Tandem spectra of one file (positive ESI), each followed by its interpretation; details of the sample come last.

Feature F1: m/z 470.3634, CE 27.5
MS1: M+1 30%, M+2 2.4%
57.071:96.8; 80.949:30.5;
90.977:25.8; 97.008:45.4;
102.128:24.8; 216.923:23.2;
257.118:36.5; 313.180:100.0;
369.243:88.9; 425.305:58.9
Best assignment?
Ion formula probably C30H48NO3+. Confidence 0.65. tR 5.9 min.
Annotated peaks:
  57.071 C4H9+
  257.118 C16H17O3+
  313.180 C20H25O3+
  369.243 C24H33O3+
  425.305 C28H41O3+ (loss of C2H7N)

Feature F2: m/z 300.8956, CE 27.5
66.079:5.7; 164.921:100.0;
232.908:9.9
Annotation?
Reads as inorganic or metal-containing ion. Confidence 0.80. The spectrum may be mixed. tR 5.9 min.

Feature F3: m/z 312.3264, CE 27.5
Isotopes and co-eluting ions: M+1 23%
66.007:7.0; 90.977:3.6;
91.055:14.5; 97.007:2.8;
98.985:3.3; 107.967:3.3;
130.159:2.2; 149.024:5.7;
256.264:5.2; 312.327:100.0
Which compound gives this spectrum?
Ion formula probably C20H42NO+. tR 5.9 min.

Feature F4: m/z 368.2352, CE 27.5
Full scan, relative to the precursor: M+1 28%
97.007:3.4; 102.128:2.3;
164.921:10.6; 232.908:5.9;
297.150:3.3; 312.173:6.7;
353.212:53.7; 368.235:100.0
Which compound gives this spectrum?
Losses from the precursor: C4H8 to 312.173. Ranked ion formulas (unconfirmed): C20H35NO3P+ 0.23. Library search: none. tR 6.0 min.

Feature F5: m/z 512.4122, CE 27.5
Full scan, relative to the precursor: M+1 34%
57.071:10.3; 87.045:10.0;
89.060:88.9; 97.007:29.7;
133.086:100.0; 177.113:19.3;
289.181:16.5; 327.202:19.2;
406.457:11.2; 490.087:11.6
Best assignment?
By mass alone: 133.086 C6H13O3+, 89.060 C4H9O2+, 87.045 C4H7O2+. Formula: undetermined. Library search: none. tR 6.0 min.

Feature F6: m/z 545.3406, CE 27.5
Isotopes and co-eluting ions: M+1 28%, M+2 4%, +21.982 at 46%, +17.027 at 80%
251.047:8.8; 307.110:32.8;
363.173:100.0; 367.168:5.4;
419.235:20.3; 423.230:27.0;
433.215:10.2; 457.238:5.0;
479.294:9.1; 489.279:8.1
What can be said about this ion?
Ranked ion formulas (unconfirmed): C32H50O5P+ 0.17. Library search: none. tR 6.0 min.

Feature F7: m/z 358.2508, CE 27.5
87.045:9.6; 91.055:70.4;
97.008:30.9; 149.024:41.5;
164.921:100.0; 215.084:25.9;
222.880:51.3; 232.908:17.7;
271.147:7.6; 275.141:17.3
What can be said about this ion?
By mass alone: 91.055 C7H7+, 87.045 C4H7O2+. Formula: undetermined. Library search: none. The spectrum may be mixed. tR 6.1 min.

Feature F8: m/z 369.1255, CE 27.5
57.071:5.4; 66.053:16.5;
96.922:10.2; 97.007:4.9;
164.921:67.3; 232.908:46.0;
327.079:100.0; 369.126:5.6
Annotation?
C21H22O4P+; most likely C21H21O4P as [M+H]+. No structure assigned. Much of the strong signal is not assigned to this ion. The spectrum may be mixed. tR 6.2 min.

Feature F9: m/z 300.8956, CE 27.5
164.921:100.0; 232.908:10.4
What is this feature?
Reads as inorganic or metal-containing ion. Confidence 0.80. The spectrum may be mixed. tR 6.3 min.

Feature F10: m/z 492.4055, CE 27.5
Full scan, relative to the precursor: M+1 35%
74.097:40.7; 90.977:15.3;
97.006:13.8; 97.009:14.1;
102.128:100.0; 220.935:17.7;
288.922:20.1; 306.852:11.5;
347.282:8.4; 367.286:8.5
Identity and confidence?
Ion formula probably C30H54NO4+. Confidence 0.51. tR 6.4 min.
Annotated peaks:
  367.286 C22H39O4+

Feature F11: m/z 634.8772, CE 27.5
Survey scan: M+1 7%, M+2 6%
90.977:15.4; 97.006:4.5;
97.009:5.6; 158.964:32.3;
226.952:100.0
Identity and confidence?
Reads as inorganic or metal-containing ion. Confidence 0.80. tR 6.5 min.

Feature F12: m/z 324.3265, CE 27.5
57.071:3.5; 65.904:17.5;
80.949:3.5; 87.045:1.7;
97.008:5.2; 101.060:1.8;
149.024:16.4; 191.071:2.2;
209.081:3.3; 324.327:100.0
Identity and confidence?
Ion formula probably C21H42NO+. The call may need more than this one scan. The spectrum may be mixed. tR 6.6 min.

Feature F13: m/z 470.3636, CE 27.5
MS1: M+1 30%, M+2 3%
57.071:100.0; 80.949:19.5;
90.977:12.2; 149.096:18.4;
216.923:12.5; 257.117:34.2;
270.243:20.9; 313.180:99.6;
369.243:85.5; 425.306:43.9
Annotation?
Ion formula probably C30H48NO3+. Confidence 0.65. tR 6.6 min.
Annotated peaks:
  57.071 C4H9+
  149.096 C10H13O+
  257.117 C16H17O3+
  313.180 C20H25O3+
  369.243 C24H33O3+
  425.306 C28H41O3+ (loss of C2H7N)

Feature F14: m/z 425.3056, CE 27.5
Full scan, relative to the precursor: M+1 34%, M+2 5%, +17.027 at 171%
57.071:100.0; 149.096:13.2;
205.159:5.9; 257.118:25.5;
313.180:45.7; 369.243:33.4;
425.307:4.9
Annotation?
C28H41O3+; most likely C28H40O3 as [M+H]+. No structure assigned. Confidence 0.86. tR 6.6 min.
Annotated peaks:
  57.071 C4H9+
  149.096 C10H13O+
  205.159 C14H21O+
  257.118 C16H17O3+
  313.180 C20H25O3+
  369.243 C24H33O3+ (loss of C4H8)
  425.307 C28H41O3+ precursor

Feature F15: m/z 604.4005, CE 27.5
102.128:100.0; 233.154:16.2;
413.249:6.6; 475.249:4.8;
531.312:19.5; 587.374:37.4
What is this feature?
Losses from the precursor: NH3 to 587.374. Ranked ion formulas (unconfirmed): C38H54NO5+ 0.90. Under C38H54NO5+: peaks explained: 587.374 C38H51O5+, 531.312 C34H43O5+, 475.249 C30H35O5+, 413.249 C29H33O2+, 233.154 C15H21O2+. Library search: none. The spectrum may be mixed. tR 6.6 min.

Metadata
Sample origin: Homo sapiens
MS platform: Thermo Q Exactive Orbitrap
Run details: treatment: adipogenic differentiation cocktail; extract: hexane phase; time: day 6; method: hexane phase; reversed phase C18; positive mode; strain: TERT-hWA; material: Adipocyte spheroids
Title: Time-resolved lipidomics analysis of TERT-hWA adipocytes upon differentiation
